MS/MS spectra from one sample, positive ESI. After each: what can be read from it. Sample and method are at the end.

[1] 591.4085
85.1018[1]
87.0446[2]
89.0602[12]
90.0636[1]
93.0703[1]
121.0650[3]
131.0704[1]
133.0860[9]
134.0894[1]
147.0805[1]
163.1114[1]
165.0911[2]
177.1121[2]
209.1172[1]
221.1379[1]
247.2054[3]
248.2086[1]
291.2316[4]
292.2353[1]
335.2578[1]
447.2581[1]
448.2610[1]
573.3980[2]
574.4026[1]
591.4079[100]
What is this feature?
C29H60NaO10+; most likely C29H60O10 as [M+Na]+. No structure assigned. Class: Organooxygen compounds. Another ion of the same compound would help confirm this. (p = 0.84). RT 5.4 min.
Peak assignments: 85.1018 C6H13+ | 87.0446 C4H7O2+ | 89.0602 C4H9O2+ | 93.0703 C7H9+ | 121.0650 C8H9O+ | 131.0704 C6H11O3+ | 147.0805 C10H11O+ | 163.1114 C11H15O+ | 165.0911 C10H13O2+ | 177.1121 C8H17O4+ | 209.1172 C12H17O3+ | 221.1379 C10H21O5+ | 247.2054 C17H27O+ | 291.2316 C19H31O2+ | 447.2581 C20H40NaO9+ | 573.3980 C29H58NaO9+ (H2O lost) | 591.4079 C29H60NaO10+ (precursor)

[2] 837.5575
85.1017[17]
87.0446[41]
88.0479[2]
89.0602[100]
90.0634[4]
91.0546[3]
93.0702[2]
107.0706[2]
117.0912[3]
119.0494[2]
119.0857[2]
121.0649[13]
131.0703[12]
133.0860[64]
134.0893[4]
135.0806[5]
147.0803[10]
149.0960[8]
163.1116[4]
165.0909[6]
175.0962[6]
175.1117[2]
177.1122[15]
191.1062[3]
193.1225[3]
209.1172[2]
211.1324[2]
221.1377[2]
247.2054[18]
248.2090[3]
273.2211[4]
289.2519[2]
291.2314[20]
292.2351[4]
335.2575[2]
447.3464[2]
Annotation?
[M+H]+ of C43H80O15; a weak lead is CCCCCCCCCc1ccc(OCCOCCOCCOCCOCCOCCOCCOCCOCCOCCOCCOCCOCCOCCO)cc1 or something close to it. Class: Phenol ethers. (p = 0.51). RT 5.4 min.
Peak assignments: 85.1017 C6H13+ | 87.0446 C4H7O2+ | 89.0602 C4H9O2+ | 121.0649 C8H9O+ | 131.0703 C6H11O3+ | 147.0803 C10H11O+ | 149.0960 C10H13O+ | 165.0909 C10H13O2+ | 175.0962 C8H15O4+ | 177.1122 C8H17O4+ | 247.2054 C17H27O+ | 291.2314 C19H31O2+
Candidates for C43H80O15 [M+H]+, with the chance of each: CCCCCCCCCc1ccc(OCCOCCOCCOCCOCCOCCOCCOCCOCCOCCOCCOCCOCCOCCO)cc1, p=0.42 | CCC(C)CCC(CC)c1ccc(OCCOCCOCCOCCOCCOCCOCCOCCOCCOCCOCCOCCOCCOCCO)cc1, p=0.03 | none of these, p=0.55

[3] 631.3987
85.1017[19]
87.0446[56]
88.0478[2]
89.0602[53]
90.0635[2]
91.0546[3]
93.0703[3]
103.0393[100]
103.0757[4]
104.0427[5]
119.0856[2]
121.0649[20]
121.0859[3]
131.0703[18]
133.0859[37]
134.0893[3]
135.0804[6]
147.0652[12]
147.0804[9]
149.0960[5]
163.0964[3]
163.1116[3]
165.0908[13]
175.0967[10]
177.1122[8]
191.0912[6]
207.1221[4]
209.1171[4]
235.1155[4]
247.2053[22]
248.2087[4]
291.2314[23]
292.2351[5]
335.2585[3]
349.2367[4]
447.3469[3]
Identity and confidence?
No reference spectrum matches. No formula scored well. Low-mass fragments fit 121.0649 C8H9O+, 103.0393 C4H7O3+, 89.0602 C4H9O2+, 87.0446 C4H7O2+, 85.1017 C6H13+. RT 5.4 min.

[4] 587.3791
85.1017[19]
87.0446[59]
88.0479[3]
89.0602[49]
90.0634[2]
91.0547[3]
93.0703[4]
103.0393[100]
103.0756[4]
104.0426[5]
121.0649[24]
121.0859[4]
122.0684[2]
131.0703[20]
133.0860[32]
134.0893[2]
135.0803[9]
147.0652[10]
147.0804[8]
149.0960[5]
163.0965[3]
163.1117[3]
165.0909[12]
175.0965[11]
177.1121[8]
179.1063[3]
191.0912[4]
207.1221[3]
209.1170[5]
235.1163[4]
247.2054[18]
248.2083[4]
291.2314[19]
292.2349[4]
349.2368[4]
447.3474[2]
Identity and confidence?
[M+H]+ of C31H54O10, probably CCCCCCCCCc1ccc(OCCOCCOCCOCCOCCOCCOCCOCC(=O)O)cc1. (p = 0.71). RT 5.4 min.
Peak assignments: 85.1017 C6H13+ | 87.0446 C4H7O2+ | 89.0602 C4H9O2+ | 103.0393 C4H7O3+ | 103.0756 C5H11O2+ | 121.0649 C8H9O+ | 131.0703 C6H11O3+ | 147.0652 C6H11O4+ | 147.0804 C10H11O+ | 149.0960 C10H13O+ | 165.0909 C10H13O2+ | 175.0965 C8H15O4+ | 177.1121 C8H17O4+ | 191.0912 C8H15O5+ | 209.1170 C12H17O3+ | 247.2054 C17H27O+ | 291.2314 C19H31O2+
Candidates for C31H54O10 [M+H]+, with the chance of each: CCCCCCCCCc1ccc(OCCOCCOCCOCCOCCOCCOCCOCC(=O)O)cc1, p=0.71 | none of these, p=0.29

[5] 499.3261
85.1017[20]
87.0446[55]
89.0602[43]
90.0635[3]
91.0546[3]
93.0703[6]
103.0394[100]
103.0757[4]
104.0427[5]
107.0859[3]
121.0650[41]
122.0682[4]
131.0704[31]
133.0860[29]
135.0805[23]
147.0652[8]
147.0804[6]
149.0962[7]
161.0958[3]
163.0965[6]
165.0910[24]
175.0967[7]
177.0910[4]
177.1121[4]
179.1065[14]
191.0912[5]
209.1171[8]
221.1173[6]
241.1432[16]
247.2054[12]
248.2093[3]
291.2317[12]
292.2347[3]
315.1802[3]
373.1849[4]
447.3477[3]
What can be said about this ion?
[M+H]+ of C27H46O8; best candidate, uncertain: CCCCCCCCCc1ccc(OCCOCCOCCOCCOCCOCC(=O)O)cc1. (p = 0.57). RT 5.5 min.
Peak assignments: 85.1017 C6H13+ | 87.0446 C4H7O2+ | 93.0703 C7H9+ | 103.0394 C4H7O3+ | 121.0650 C8H9O+ | 131.0704 C6H11O3+ | 147.0652 C6H11O4+ | 147.0804 C10H11O+ | 149.0962 C10H13O+ | 163.0965 C7H15O4+ | 165.0910 C10H13O2+ | 175.0967 C8H15O4+ | 177.0910 C11H13O2+ | 179.1065 C11H15O2+ | 191.0912 C8H15O5+ | 209.1171 C12H17O3+ | 221.1173 C13H17O3+ | 241.1432 C13H21O4+ | 247.2054 C17H27O+ | 291.2317 C19H31O2+ | 373.1849 C18H29O8+
Candidates for C27H46O8 [M+H]+, with the chance of each: CCCCCCCCCc1ccc(OCCOCCOCCOCCOCCOCC(=O)O)cc1, p=0.57 | none of these, p=0.43

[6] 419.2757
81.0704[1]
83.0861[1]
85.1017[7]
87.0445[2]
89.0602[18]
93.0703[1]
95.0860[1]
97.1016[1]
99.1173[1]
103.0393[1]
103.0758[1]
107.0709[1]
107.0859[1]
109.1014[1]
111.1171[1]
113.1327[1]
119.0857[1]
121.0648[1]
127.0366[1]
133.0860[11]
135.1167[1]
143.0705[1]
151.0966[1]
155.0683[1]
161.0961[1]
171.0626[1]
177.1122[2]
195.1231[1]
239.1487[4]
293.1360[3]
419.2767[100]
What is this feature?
Ion formula probably C23H40NaO5+. Another ion of the same compound would help confirm this. (p = 0.65). RT 5.5 min.
Peak assignments: 81.0704 C6H9+ | 83.0861 C6H11+ | 85.1017 C6H13+ | 87.0445 C4H7O2+ | 93.0703 C7H9+ | 95.0860 C7H11+ | 97.1016 C7H13+ | 103.0393 C4H7O3+ | 103.0758 C5H11O2+ | 109.1014 C8H13+ | 111.1171 C8H15+ | 121.0648 C8H9O+ | 127.0366 C4H8NaO3+ | 143.0705 C7H11O3+ | 151.0966 C6H15O4+ | 195.1231 C8H19O5+ | 293.1360 C14H22NaO5+ | 419.2767 C23H40NaO5+ (precursor)

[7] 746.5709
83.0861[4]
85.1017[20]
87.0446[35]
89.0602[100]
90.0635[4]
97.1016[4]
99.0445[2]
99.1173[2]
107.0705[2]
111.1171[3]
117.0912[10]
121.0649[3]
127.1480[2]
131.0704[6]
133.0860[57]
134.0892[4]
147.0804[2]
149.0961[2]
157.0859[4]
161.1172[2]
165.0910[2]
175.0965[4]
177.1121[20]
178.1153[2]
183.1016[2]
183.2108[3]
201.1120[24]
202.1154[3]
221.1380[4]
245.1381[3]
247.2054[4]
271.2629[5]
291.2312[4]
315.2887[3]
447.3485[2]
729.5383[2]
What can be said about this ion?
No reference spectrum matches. No formula scored well. Low-mass fragments fit 131.0704 C6H11O3+, 117.0912 C6H13O2+, 89.0602 C4H9O2+, 87.0446 C4H7O2+, 85.1017 C6H13+. RT 5.6 min.

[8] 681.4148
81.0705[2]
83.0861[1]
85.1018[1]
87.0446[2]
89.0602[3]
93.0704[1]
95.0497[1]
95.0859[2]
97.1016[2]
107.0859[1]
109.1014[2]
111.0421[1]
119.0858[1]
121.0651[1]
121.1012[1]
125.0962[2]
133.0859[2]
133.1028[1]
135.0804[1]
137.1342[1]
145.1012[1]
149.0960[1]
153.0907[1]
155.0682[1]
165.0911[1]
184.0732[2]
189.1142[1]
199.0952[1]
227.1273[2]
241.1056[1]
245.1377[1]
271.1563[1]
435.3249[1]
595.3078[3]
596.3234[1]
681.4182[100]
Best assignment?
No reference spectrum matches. No formula scored well. Low-mass fragments fit 145.1012 C11H13+, 125.0962 C8H13O+, 121.1012 C9H13+, 121.0651 C8H9O+, 119.0858 C9H11+, 109.1014 C8H13+, 107.0859 C8H11+, 97.1016 C7H13+, 95.0859 C7H11+, 95.0497 C6H7O+, 93.0704 C7H9+, 89.0602 C4H9O2+, 87.0446 C4H7O2+, 85.1018 C6H13+, 83.0861 C6H11+, 81.0705 C6H9+. RT 5.6 min.

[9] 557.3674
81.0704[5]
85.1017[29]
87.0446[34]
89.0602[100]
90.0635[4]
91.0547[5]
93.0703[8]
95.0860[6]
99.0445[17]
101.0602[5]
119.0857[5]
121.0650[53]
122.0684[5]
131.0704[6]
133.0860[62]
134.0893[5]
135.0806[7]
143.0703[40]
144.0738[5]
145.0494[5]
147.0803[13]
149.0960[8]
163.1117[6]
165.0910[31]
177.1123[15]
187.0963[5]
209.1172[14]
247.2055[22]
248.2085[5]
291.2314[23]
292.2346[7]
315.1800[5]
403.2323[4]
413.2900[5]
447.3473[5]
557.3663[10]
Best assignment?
Ion formula probably C30H53O9+. (p = 0.58). RT 5.6 min.
Peak assignments: 81.0704 C6H9+ | 85.1017 C6H13+ | 87.0446 C4H7O2+ | 89.0602 C4H9O2+ | 91.0547 C7H7+ | 93.0703 C7H9+ | 95.0860 C7H11+ | 99.0445 C5H7O2+ | 101.0602 C5H9O2+ | 119.0857 C9H11+ | 121.0650 C8H9O+ | 131.0704 C6H11O3+ | 143.0703 C7H11O3+ | 145.0494 C6H9O4+ | 147.0803 C10H11O+ | 149.0960 C10H13O+ | 163.1117 C11H15O+ | 165.0910 C10H13O2+ | 177.1123 C8H17O4+ | 187.0963 C9H15O4+ | 209.1172 C12H17O3+ | 247.2055 C17H27O+ | 291.2314 C19H31O2+ | 315.1800 C16H27O6+ | 403.2323 C20H35O8+ | 413.2900 C23H41O6+ | 447.3473 C28H47O4+ | 557.3663 C30H53O9+ (precursor)
Candidates for C30H52O9 [M+H]+, with the chance of each: CCCCCCCCCc1ccc(OCCOCCOCCOCCOCCOCCOCCC(=O)O)cc1, p=0.29 | CCCCCCCCc1ccc(OCCOCCOCCOCCOCCOCCOCCC(=O)OC)cc1, p=0.14 | none of these, p=0.57

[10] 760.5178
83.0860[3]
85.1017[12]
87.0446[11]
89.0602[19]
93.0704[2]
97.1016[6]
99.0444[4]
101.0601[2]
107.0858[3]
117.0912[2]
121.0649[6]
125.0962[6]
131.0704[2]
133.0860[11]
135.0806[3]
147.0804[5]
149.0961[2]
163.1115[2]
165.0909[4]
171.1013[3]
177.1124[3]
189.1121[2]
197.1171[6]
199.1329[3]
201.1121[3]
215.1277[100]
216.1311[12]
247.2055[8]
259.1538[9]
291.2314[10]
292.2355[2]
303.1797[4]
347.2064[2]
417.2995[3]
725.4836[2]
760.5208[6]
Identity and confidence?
C40H74NO12+; most likely C40H70O12 as [M+NH4]+. No structure assigned. (p = 0.78). RT 5.6 min.
Peak assignments: 85.1017 C6H13+ | 87.0446 C4H7O2+ | 89.0602 C4H9O2+ | 97.1016 C7H13+ | 121.0649 C8H9O+ | 125.0962 C8H13O+ | 147.0804 C10H11O+ | 165.0909 C10H13O2+ | 197.1171 C11H17O3+ | 215.1277 C11H19O4+ | 247.2055 C17H27O+ | 259.1538 C13H23O5+ | 291.2314 C19H31O2+ | 303.1797 C15H27O6+ | 760.5208 C40H74NO12+ (precursor)
Candidates for C40H70O12 [M+NH4]+, with the chance of each: CCCCCCCCCc1ccc(OCCOCCOCCOCCOCCOCCOCCOCCOC(=O)CCCCCCCC(=O)O)cc1 (in silico), p=0.10 | none of these, p=0.90

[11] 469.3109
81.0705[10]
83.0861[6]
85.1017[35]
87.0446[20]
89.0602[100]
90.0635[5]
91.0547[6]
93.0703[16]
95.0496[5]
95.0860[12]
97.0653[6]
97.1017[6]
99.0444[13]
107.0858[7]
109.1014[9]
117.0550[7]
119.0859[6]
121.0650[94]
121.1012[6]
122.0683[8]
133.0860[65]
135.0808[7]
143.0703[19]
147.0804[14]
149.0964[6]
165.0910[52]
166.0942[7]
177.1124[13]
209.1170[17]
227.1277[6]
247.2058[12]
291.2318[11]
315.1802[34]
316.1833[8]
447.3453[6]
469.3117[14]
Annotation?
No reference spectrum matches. No formula scored well. Low-mass fragments fit 149.0964 C10H13O+, 121.1012 C9H13+, 121.0650 C8H9O+, 119.0859 C9H11+, 117.0550 C5H9O3+, 109.1014 C8H13+, 107.0858 C8H11+, 99.0444 C5H7O2+, 97.1017 C7H13+, 97.0653 C6H9O+, 95.0860 C7H11+, 95.0496 C6H7O+, 93.0703 C7H9+, 91.0547 C7H7+, 89.0602 C4H9O2+, 87.0446 C4H7O2+, 85.1017 C6H13+, 83.0861 C6H11+, 81.0705 C6H9+. RT 5.6 min.

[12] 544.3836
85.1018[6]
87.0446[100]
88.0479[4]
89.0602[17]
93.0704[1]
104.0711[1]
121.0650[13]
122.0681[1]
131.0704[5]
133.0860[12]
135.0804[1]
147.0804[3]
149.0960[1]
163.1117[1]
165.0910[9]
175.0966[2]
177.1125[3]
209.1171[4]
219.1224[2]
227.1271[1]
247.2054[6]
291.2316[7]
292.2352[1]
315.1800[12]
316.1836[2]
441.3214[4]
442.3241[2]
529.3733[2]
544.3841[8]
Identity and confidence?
[M+NH4]+ of C29H50O8; best candidate, uncertain: CCCCCCCCCc1ccc(OCCOCCOCCOCCOCCOCCOC(C)=O)cc1. Class: Phenol ethers. (p = 0.52). RT 5.6 min.
Peak assignments: 85.1018 C6H13+ | 87.0446 C4H7O2+ | 121.0650 C8H9O+ | 131.0704 C6H11O3+ | 165.0910 C10H13O2+ | 247.2054 C17H27O+ | 291.2316 C19H31O2+ | 315.1800 C16H27O6+ | 441.3214 C25H45O6+ | 544.3841 C29H54NO8+ (precursor)
Candidates for C29H50O8 [M+NH4]+, with the chance of each: CCCCCCCCCc1ccc(OCCOCCOCCOCCOCCOCCOC(C)=O)cc1, p=0.52 | CCCCCCCCCc1ccc(OCCOCCOCCOCCOCCOCCCC(=O)O)cc1, p=0.06 | CCCCCCCCCc1ccc(OCCOCCOCCOCCOCCOCCOCC=O)cc1, p=0.04 | CCCCCCCCCc1ccc(OCCOCCOCCOCCOCCOCCC(=O)OC)cc1, p=0.03 | none of these, p=0.35

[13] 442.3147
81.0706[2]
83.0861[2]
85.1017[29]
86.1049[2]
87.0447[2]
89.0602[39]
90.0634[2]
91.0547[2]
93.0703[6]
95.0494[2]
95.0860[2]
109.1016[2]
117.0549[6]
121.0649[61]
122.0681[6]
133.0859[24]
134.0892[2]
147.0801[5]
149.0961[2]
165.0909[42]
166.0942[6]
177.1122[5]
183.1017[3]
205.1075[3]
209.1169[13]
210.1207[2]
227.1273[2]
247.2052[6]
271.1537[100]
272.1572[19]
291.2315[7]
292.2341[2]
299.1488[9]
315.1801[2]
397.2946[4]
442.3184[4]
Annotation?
C24H44NO6+; most likely C24H40O6 as [M+NH4]+. No structure assigned. (p = 0.76). RT 5.6 min.
Peak assignments: 85.1017 C6H13+ | 93.0703 C7H9+ | 117.0549 C5H9O3+ | 121.0649 C8H9O+ | 147.0801 C10H11O+ | 165.0909 C10H13O2+ | 209.1169 C12H17O3+ | 247.2052 C17H27O+ | 271.1537 C14H23O5+ | 291.2315 C19H31O2+ | 299.1488 C15H23O6+ | 442.3184 C24H44NO6+ (precursor)

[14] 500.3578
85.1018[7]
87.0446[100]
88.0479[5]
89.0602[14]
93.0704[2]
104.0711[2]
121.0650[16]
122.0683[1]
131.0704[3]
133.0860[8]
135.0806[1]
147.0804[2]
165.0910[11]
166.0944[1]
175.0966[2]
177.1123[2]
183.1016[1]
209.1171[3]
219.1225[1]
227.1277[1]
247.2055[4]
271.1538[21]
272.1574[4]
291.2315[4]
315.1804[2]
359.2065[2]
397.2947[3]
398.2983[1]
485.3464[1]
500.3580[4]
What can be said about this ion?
C27H50NO7+; most likely C27H46O7 as [M+NH4]+. No structure assigned. (p = 0.71). RT 5.7 min.
Peak assignments: 85.1018 C6H13+ | 87.0446 C4H7O2+ | 121.0650 C8H9O+ | 165.0910 C10H13O2+ | 247.2055 C17H27O+ | 271.1538 C14H23O5+ | 291.2315 C19H31O2+ | 500.3580 C27H50NO7+ (precursor)
Candidates for C27H46O7 [M+NH4]+, with the chance of each: CCCCCCCCCc1ccc(OCCOCCOCCOCCOCCOC(C)=O)cc1, p=0.23 | none of these, p=0.77

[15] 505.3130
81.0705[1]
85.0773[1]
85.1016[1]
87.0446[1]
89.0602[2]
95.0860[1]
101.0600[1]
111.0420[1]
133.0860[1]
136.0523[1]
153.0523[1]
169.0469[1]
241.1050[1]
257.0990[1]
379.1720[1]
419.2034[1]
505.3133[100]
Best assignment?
C27H46NaO7+; most likely C27H46O7 as [M+Na]+. No structure assigned. (p = 0.75). RT 5.7 min.
Peak assignments: 81.0705 C6H9+ | 85.1016 C6H13+ | 87.0446 C4H7O2+ | 95.0860 C7H11+ | 101.0600 C5H9O2+ | 111.0420 C4H8NaO2+ | 136.0523 C8H8O2+• | 153.0523 C6H10NaO3+ | 169.0469 C6H10NaO4+ | 241.1050 C10H18NaO5+ | 257.0990 C10H18NaO6+ | 379.1720 C18H28NaO7+ | 419.2034 C21H32NaO7+ (C6H14 lost) | 505.3133 C27H46NaO7+ (precursor)

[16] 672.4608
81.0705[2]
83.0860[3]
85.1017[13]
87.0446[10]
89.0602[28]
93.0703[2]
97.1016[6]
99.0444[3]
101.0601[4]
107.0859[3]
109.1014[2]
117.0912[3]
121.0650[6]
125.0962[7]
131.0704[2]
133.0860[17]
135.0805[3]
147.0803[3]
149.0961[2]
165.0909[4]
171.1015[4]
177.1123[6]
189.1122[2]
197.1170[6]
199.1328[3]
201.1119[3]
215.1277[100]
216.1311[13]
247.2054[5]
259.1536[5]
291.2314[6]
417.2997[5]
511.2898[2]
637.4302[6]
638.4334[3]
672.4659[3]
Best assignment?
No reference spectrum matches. No formula scored well. Low-mass fragments fit 125.0962 C8H13O+, 121.0650 C8H9O+, 97.1016 C7H13+, 89.0602 C4H9O2+, 87.0446 C4H7O2+, 85.1017 C6H13+. RT 5.7 min.

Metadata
Listed for the study as a whole: Homo sapiens, environmental samples
Acquired on: Orbitrap (Q-Exactive)
Preparation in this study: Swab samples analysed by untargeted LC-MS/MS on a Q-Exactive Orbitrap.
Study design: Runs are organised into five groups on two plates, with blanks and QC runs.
Sample metadata: material: swab
